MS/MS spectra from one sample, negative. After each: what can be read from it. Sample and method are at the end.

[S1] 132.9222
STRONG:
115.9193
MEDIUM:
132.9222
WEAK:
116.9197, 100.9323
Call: Reads as inorganic or metal-containing ion. A better scan would help confirm this. Elutes at 28.0 min. CE 21.5.

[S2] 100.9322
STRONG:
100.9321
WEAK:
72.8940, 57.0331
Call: Reads as inorganic or metal-containing ion. A better scan would help confirm this. Elutes at 28.0 min. CE 21.5.

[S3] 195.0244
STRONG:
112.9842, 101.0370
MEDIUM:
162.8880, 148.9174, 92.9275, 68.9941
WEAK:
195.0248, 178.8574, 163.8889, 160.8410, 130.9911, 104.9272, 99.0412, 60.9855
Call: Reads as inorganic or metal-containing ion. The spectrum may be mixed. Elutes at 28.0 min. CE 21.5.

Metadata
Organism: Solanum lycopersicum
MS platform: Thermo Q Exactive Plus Orbitrap
Treatment: hypoxia (48 h waterlogging)
Strain: Moneymaker
Extract: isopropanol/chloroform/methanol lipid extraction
Material: roots
Method: C30 reversed phase, negative mode
This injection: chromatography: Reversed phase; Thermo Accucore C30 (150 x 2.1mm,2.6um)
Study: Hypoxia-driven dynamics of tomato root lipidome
